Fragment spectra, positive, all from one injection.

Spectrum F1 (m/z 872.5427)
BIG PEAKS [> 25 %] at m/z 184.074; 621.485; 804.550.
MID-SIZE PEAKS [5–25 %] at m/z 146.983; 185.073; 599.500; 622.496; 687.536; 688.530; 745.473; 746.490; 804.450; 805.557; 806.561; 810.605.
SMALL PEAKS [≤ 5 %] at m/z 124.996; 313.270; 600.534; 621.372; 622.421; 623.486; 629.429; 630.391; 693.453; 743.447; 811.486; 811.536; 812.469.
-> Best ion formula, uncertain: C47H80NNaO10P+. This ion alone may not settle the call. Estimated probability 0.56. It comes off at 7.4 min.
Annotated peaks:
146.983 C2H5NaO4P+
805.557 C46H80NO8P+•
811.486 C45H73NaO9P+ (C2H7NO lost)

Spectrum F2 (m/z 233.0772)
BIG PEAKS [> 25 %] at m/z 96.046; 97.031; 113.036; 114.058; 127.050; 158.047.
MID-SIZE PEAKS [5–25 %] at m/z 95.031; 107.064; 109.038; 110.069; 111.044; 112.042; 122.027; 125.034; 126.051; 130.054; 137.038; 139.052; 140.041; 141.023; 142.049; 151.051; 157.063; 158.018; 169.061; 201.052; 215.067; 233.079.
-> Neutral losses: CH4O to 201.052, CH2O2 + H2O to 169.061, C2H5NO2 to 158.047. Fragments with one fitting formula: 142.049 C6H8NO3+, 127.050 C5H7N2O2+, 125.034 C5H5N2O2+, 111.044 C6H7O2+. It comes off at 0.4 min.

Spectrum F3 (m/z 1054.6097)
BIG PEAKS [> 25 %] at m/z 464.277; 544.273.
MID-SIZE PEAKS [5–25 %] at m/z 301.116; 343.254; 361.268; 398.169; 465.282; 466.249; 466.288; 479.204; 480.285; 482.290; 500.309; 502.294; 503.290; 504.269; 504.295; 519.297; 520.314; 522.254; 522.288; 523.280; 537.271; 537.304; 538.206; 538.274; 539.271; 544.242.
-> [2M+NH4]+ of C26H46O8S; a weak lead is CC(CCC(CCO)OS(=O)(=O)O)C1CCC2C3C(O)CC4CC(O)CCC4(C)C3CC(O)C12C or something close to it. Class: Steroids and steroid derivatives. This ion alone may not settle the call. Estimated probability 0.63. It comes off at 4.8 min.
Annotated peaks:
464.277 C29H38NO4+
502.294 C32H40NO4+

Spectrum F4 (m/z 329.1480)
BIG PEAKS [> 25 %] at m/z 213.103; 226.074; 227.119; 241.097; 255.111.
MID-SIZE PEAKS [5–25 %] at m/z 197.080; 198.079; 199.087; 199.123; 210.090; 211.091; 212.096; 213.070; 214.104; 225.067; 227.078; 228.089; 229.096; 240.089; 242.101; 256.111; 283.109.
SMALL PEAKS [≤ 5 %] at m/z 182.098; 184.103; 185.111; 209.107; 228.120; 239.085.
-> Ion C18H21N2O4+, likely [M+H]+ of C18H20N2O4; structure open. Estimated probability 0.90. It comes off at 4.7 min.
Annotated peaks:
197.080 C10H13O4+
198.079 C12H10N2O+•
199.087 C12H11N2O+
199.123 C13H15N2+
209.107 C14H13N2+
210.090 C14H12NO+
213.070 C17H9+
213.103 C13H13N2O+
226.074 C13H10N2O2+•
227.119 C14H15N2O+
229.096 C13H13N2O2+
240.089 C14H12N2O2+•
241.097 C14H13N2O2+ (C4H8O2 lost)
255.111 C15H15N2O2+ (C3H6O2 lost)
283.109 C16H15N2O3+ (C2H6O lost)

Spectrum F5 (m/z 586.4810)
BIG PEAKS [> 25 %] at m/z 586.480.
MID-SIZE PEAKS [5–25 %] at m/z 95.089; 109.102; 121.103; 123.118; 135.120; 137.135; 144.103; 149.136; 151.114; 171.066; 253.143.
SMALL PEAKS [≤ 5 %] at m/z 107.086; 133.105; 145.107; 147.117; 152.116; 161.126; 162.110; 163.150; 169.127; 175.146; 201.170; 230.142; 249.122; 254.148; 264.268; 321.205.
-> Fragments with one fitting formula: 147.117 C11H15+, 107.086 C8H11+. It comes off at 7.2 min.

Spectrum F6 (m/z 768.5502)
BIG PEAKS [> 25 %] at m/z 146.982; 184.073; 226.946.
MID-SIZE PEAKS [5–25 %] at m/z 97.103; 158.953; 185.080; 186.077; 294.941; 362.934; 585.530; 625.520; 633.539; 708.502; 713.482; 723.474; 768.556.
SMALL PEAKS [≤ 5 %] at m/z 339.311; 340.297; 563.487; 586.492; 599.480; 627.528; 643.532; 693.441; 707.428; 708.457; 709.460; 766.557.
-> Best ion formula, uncertain: C43H79NO8P+. It comes off at 10.5 min.
Annotated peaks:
184.073 C5H15NO4P+
185.080 C9H13O4+
586.492 C34H69NO4P+
625.520 C41H69O4+
633.539 C40H74O3P+
643.532 C41H71O5+
768.556 precursor

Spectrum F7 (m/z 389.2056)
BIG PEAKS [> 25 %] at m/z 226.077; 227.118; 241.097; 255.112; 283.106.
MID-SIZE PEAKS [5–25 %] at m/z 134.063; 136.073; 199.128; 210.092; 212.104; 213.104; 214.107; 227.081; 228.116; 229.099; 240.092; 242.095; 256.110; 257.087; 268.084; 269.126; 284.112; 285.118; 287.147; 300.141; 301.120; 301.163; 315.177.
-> Ion C21H29N2O5+, likely [M+H]+ of C21H28N2O5; structure open. Estimated probability 0.74. It comes off at 5.0 min.
Possible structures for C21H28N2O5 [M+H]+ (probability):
CCOC(=O)CCc1c(C(=O)OCC)[nH]c(C=C2NC(=O)C(C)=C2CC)c1C, p=0.22
CCOC(=O)CCc1c(C=C2NC(=O)C(C)=C2CC)[nH]c(C(=O)OCC)c1C, p=0.15
something else, p=0.63
Annotated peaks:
210.092 C14H12NO+
214.107 C10H16NO4+
226.077 C18H10+•
227.081 C13H11N2O2+
227.118 C14H15N2O+
240.092 C19H12+•
241.097 C14H13N2O2+
242.095 C18H12N+
255.112 C15H15N2O2+
256.110 C19H14N+
269.126 C13H19NO5+•

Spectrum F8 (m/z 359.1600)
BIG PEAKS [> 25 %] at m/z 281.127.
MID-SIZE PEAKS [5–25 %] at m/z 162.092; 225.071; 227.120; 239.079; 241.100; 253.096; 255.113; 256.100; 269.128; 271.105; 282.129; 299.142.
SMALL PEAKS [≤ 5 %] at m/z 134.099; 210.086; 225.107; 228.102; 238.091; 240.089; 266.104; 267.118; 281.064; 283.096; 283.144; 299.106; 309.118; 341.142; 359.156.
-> Best ion formula, uncertain: C19H23N2O5+. Estimated probability 0.57. It comes off at 4.7 min.
Possible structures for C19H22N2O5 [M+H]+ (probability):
CCCc1c2c(cc3c(=O)ccoc13)C(=NOC)CC(C(=O)O)N2CC, p=0.14
something else, p=0.86
Annotated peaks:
253.096 C15H13N2O2+
255.113 C15H15N2O2+
256.100 C18H12N2+•
269.128 C16H17N2O2+ (C3H6O3 lost)
281.127 C17H17N2O2+ (C2H6O3 lost)
359.156 precursor

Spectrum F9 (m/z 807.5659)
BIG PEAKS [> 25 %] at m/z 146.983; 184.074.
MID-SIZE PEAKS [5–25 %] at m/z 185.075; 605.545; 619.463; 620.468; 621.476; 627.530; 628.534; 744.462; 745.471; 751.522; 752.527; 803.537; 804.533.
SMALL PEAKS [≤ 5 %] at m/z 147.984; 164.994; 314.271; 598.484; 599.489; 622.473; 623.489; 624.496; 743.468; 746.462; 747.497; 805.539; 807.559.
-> Tentatively the lipid PC 38:6 (C46H80NO8P, [M+H]+). What was isolated is the M+1 isotope of that ion. Estimated probability 0.61. It comes off at 9.4 min.

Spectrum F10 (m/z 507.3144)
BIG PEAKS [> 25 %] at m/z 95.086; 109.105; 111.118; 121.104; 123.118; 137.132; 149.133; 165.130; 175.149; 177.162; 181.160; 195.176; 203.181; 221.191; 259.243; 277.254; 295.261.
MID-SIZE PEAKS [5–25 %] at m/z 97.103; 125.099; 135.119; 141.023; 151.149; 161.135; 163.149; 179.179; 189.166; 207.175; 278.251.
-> Composition C25H47O10+; not identified further. This ion alone may not settle the call. It comes off at 5.1 min.

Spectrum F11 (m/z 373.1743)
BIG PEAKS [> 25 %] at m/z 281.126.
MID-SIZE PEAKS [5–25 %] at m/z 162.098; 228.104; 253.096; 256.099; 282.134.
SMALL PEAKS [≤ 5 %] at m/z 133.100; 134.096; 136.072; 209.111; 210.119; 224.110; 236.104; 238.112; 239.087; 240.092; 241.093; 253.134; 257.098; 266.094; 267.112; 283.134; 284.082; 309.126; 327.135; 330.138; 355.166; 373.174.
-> Best ion formula, uncertain: C20H25N2O5+. Estimated probability 0.55. It comes off at 5.1 min.
Annotated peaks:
253.096 C15H13N2O2+
253.134 C16H17N2O+
256.099 C18H12N2+•
267.112 C16H15N2O2+
281.126 C17H17N2O2+ (C3H8O3 lost)
282.134 C14H20NO5+ (C6H5N lost)
283.134 C18H19O3+ (C2H6N2O2 lost)
373.174 precursor

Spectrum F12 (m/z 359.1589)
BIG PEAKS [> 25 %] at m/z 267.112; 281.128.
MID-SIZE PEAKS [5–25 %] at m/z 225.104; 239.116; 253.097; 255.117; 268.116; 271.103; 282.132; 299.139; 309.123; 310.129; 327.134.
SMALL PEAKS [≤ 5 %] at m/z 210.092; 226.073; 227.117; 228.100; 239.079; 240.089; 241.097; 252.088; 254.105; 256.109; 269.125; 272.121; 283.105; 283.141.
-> Best ion formula, uncertain: C19H23N2O5+. Estimated probability 0.61. It comes off at 4.4 min.
Annotated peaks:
239.116 C15H15N2O+
253.097 C15H13N2O2+
267.112 C16H15N2O2+ (C3H8O3 lost)
281.128 C17H17N2O2+ (C2H6O3 lost)
299.139 C17H19N2O3+ (C2H4O2 lost)
309.123 C18H17N2O3+ (CH6O2 lost)
327.134 C18H19N2O4+ (CH4O lost)

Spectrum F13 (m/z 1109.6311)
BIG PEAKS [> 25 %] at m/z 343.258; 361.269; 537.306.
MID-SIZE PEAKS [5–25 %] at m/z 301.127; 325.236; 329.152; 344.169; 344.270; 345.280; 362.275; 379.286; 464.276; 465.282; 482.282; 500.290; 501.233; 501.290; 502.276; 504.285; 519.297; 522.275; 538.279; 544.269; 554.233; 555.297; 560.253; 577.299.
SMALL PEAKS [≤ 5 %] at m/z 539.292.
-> Ion C56H98N2NaO14S2+, likely [2M+Na]+ of C28H49NO7S; structure open. This ion alone may not settle the call. Estimated probability 0.75. It comes off at 4.8 min.

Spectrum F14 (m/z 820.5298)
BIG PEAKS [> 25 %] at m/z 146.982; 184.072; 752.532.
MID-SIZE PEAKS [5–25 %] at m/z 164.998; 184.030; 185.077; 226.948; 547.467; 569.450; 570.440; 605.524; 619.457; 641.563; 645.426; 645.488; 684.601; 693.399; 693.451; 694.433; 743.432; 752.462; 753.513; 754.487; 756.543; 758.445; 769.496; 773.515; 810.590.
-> Best ion formula, uncertain: C42H79NO12P+. It comes off at 10.2 min.

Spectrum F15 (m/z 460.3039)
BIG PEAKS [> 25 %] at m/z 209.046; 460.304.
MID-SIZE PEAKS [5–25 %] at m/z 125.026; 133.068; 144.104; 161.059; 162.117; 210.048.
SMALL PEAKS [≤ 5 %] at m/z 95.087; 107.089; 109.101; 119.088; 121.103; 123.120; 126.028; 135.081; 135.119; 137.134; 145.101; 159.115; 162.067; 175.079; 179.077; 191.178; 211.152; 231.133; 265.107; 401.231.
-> Best ion formula, uncertain: C27H42NO5+. Estimated probability 0.55. It comes off at 5.7 min.
Annotated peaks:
161.059 C10H9O2+
209.046 C13H7NO2+•
460.304 precursor

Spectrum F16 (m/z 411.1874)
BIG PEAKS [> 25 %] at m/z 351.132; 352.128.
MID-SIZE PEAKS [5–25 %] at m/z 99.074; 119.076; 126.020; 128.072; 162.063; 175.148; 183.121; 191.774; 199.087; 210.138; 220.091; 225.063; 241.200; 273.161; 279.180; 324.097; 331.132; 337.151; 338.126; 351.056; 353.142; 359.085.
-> Best ion formula, uncertain: C21H28N2NaO5+. This ion alone may not settle the call. Estimated probability 0.65. It comes off at 4.9 min.
Annotated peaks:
175.148 C13H19+
199.087 C12H11N2O+
225.063 C11H10N2NaO2+
337.151 C18H22N2NaO3+ (C3H6O2 lost)
351.132 C18H20N2NaO4+ (C3H8O lost)
352.128 C19H21NaO5+•

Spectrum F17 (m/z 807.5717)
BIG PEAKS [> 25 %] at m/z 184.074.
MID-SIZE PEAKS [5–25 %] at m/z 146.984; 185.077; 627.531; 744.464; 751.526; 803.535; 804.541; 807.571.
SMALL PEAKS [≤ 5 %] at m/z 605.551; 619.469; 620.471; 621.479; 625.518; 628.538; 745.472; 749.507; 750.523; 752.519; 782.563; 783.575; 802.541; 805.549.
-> Probably PC 38:6, C46H80NO8P, as [M+H]+. What was isolated is the M+1 isotope of that ion. Estimated probability 0.85. It comes off at 12.2 min.

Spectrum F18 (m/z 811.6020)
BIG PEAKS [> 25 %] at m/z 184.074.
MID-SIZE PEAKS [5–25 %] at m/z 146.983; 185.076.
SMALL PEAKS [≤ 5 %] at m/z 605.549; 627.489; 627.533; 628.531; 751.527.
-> Probably PC 38:4, C46H84NO8P, as [M+H]+. What was isolated is the M+1 isotope of that ion. Estimated probability 0.83. It comes off at 6.9 min.

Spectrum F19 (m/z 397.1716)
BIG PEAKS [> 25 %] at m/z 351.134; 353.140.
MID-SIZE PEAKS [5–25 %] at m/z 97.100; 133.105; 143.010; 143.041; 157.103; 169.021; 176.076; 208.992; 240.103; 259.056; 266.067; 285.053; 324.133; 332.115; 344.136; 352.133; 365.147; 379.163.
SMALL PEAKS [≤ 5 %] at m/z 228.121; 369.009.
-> Best ion formula, uncertain: C20H26N2NaO5+. This ion alone may not settle the call. It comes off at 4.7 min.

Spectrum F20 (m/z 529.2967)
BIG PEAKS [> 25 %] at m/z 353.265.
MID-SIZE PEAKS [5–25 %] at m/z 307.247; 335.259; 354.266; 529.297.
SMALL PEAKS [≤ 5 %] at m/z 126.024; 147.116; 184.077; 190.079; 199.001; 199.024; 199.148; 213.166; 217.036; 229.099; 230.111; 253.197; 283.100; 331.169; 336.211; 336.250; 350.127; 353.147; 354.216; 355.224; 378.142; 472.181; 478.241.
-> Best ion formula, uncertain: C25H46NaO10+. Estimated probability 0.64. It comes off at 5.1 min.
Annotated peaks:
307.247 C16H35O5+
335.259 C21H35O3+
353.265 C19H38NaO4+
529.297 precursor

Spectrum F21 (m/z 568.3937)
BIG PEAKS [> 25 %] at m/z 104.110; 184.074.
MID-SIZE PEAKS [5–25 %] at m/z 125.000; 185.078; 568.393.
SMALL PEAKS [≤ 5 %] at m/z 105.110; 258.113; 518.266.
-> Tentatively the lipid LPC 20:0;O (C28H58NO8P, [M+H]+). Estimated probability 0.78. It comes off at 6.1 min.
Annotated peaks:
125.000 C2H6O4P+
184.074 C12H10NO+
568.393 precursor

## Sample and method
Source given for the study: animalia
Instrument: maXis
Preparation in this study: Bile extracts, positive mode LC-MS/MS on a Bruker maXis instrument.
Method: positive mode LC-MS/MS, maXis
Material: bile
Dataset: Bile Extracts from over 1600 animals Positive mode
Keywords: Bile Acids, Animals, Bile Salts
